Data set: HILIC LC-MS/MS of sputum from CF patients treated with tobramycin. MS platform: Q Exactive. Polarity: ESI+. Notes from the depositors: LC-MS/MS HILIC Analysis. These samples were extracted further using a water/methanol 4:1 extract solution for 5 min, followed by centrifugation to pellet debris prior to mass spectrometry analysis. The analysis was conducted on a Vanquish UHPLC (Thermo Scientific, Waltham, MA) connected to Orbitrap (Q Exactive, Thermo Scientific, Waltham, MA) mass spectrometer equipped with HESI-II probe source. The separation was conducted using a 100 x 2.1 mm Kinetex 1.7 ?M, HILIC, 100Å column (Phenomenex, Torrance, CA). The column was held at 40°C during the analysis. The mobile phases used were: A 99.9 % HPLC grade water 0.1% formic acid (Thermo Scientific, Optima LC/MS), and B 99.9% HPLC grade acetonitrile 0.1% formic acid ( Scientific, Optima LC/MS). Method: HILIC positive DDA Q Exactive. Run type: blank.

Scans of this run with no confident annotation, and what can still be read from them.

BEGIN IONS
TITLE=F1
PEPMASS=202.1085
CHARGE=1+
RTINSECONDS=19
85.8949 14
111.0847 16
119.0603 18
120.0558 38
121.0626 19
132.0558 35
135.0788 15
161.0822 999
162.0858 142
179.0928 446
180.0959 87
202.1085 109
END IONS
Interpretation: Composition C10H12N5+; not identified further. A better scan would help confirm this. (p = 0.97).
Assigned peaks: 161.0822 = C8H9N4+ (loss of C2H3N); 202.1085 = C10H12N5+ precursor

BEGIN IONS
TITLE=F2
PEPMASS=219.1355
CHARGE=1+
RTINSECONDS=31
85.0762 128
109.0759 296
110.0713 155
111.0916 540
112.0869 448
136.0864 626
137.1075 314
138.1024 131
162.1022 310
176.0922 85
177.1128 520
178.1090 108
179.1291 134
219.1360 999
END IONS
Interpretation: Likely formula C10H14N6 ([M+H]+, ion C10H15N6+). (p = 0.86).
Assigned peaks: 85.0762 = C4H9N2+; 109.0759 = C6H9N2+; 110.0713 = C5H8N3+; 111.0916 = C6H11N2+; 112.0869 = C5H10N3+; 136.0864 = C7H10N3+ (loss of C3H5N3); 137.1075 = C8H13N2+ (loss of C2H2N4); 138.1024 = C7H12N3+ (loss of C3H3N3); 162.1022 = C9H12N3+ (loss of CH3N3); 176.0922 = C8H10N5+ (loss of C2H5N); 178.1090 = C8H12N5+ (loss of C2H3N); 179.1291 = C9H15N4+ (loss of CN2); 219.1360 = C10H15N6+ precursor

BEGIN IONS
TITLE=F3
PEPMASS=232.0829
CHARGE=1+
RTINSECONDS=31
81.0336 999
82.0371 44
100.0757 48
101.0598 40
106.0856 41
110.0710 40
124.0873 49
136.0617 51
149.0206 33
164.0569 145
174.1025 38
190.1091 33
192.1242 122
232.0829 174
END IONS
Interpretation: Best ion formula, uncertain: C10H10N5O2+. (p = 0.86).
Assigned peaks: 81.0336 = C5H5O+; 136.0617 = C5H6N5+ (loss of C5H4O2); 164.0569 = C6H6N5O+ (loss of C4H4O); 232.0829 = C10H10N5O2+ precursor

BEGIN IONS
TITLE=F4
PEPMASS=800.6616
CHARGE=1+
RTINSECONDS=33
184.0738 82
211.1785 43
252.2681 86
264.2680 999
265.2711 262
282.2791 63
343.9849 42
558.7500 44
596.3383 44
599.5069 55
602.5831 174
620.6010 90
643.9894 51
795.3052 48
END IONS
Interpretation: Probably HexCer 40:1;O3, C46H89NO9, as [M+H]+. A better scan would help confirm this. (p = 0.89).
Assigned peaks: 252.2681 = C17H34N+; 264.2680 = C18H34N+; 282.2791 = C18H36NO+

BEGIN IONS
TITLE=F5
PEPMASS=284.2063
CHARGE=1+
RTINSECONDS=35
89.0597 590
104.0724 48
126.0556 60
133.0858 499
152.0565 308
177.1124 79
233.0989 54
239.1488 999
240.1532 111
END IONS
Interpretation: Best ion formula, uncertain: C12H30NO6+. (p = 0.58).
Assigned peaks: 89.0597 = C4H9O2+; 133.0858 = C6H13O3+; 239.1488 = C10H23O6+ (loss of C2H7N)
Ranked candidates for C12H26O6 [M+NH4]+: 3,6,9,12,15-Pentaoxaheptadecan-1-ol, CCOCCOCCOCCOCCOCCO, p=26%; not listed, p=74%

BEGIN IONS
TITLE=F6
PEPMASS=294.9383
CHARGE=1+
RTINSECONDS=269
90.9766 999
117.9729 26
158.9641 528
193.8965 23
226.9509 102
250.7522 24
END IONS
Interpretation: Likely inorganic or metal-containing ion. (p = 0.80)

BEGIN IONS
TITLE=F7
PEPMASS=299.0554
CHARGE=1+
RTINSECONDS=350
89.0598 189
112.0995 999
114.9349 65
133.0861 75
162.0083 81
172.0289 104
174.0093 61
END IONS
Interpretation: Low-mass fragments fit 133.0861 C6H13O3+, 89.0598 C4H9O2+. Formula: undetermined. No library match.

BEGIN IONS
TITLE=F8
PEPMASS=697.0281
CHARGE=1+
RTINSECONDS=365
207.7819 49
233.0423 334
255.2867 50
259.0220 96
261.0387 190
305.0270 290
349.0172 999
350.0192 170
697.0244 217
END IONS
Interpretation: The ion at 349.0172 would be the monomer if this is a proton-bound dimer. Tentative formulas, best first: C28H18NaO20+ (88% of fragment height). Top candidate: [M+Na]+ of C28H18O20. If C28H18NaO20+: fragment formulas: 349.0172 C13H10NaO10+, 305.0270 C12H10NaO8+, 261.0387 C13H9O6+, 259.0220 C11H8NaO6+. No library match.

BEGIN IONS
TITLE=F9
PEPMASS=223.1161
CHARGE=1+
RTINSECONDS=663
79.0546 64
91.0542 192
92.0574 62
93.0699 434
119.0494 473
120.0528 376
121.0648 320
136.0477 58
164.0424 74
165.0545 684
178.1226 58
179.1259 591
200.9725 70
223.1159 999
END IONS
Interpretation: Composition C12H16NO3+; not identified further. The selected precursor is its M+1 isotope peak. (p = 0.94)
